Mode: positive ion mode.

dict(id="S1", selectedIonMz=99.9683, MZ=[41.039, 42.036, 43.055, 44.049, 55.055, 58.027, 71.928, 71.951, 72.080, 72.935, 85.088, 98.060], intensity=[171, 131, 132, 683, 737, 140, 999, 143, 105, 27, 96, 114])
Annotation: Formula: undetermined. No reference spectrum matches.

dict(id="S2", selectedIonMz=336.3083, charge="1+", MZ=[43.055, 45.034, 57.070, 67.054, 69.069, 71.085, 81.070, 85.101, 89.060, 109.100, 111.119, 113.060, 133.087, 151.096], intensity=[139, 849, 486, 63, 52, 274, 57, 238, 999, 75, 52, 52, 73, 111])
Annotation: Tentative composition C18H42NO4+. The call may need more than this one scan.
Annotated peaks: 43.055 C3H7+; 45.034 C2H5O+; 57.070 C4H9+; 67.054 C5H7+; 69.069 C5H9+; 71.085 C5H11+; 81.070 C6H9+; 85.101 C6H13+; 109.100 C8H13+; 113.060 C6H9O2+; 151.096 C6H15O4+
Ranked candidates for C18H38O4 [M+NH4]+: Triethylene Glycol Monododecyl Ether, CCCCCCCCCCCCOCCOCCOCCO 0.24; other 0.76

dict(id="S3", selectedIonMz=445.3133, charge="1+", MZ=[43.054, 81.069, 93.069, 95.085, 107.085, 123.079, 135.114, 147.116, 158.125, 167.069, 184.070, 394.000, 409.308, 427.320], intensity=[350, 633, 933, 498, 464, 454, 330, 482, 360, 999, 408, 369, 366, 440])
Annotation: By mass alone: 93.069 C7H9+, 81.069 C6H9+, 43.054 C3H7+. Formula: undetermined. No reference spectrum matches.

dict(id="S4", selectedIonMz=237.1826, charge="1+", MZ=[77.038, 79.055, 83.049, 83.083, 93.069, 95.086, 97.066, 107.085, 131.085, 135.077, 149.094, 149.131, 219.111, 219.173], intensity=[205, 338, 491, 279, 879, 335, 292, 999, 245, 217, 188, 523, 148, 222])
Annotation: Tentative composition C13H26NaO2+.
Annotated peaks: 79.055 C6H7+; 83.049 C5H7O+; 93.069 C7H9+; 95.086 C7H11+; 107.085 C8H11+; 135.077 C7H12NaO+; 149.094 C8H14NaO+; 149.131 C11H17+; 219.173 C13H24NaO+

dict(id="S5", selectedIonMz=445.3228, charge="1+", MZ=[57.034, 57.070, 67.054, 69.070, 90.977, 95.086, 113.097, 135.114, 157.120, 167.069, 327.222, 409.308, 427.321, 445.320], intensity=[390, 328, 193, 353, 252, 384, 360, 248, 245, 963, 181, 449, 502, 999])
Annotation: By mass alone: 95.086 C7H11+, 69.070 C5H9+, 67.054 C5H7+, 57.070 C4H9+, 57.034 C3H5O+. Formula: undetermined. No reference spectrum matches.

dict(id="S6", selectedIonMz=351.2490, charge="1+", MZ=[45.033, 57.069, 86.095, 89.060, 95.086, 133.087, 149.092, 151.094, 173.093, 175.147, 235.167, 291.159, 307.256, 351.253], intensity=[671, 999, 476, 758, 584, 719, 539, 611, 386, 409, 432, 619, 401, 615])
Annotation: By mass alone: 95.086 C7H11+, 89.060 C4H9O2+, 57.069 C4H9+, 45.033 C2H5O+. Possible markers: 89.060 (polyethylene glycol unit). Formula: undetermined. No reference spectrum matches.

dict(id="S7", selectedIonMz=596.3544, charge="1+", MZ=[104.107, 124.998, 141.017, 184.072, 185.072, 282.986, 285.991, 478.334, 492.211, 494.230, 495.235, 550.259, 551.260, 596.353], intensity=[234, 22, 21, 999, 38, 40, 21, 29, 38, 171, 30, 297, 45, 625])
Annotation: Tentatively the lipid PC 20:1;O2 (C28H54NO10P, [M+H]+).
Annotated peaks: 104.107 C5H14NO+; 184.072 C5H15NO4P+; 494.230 C22H39O10P+•; 596.353 C28H55NO10P+ (precursor)

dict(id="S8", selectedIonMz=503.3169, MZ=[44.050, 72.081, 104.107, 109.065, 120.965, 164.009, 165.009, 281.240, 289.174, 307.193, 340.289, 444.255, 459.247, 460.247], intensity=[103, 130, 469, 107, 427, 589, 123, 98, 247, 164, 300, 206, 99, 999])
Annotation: By mass alone: 109.065 C7H9O+, 104.107 C5H14NO+, 72.081 C4H10N+, 44.050 C2H6N+. Possible markers: 104.107 (choline). Formula: undetermined. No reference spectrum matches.

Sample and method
Source: Homo sapiens
Instrument: 6545 Q-TOF LC/MS
Data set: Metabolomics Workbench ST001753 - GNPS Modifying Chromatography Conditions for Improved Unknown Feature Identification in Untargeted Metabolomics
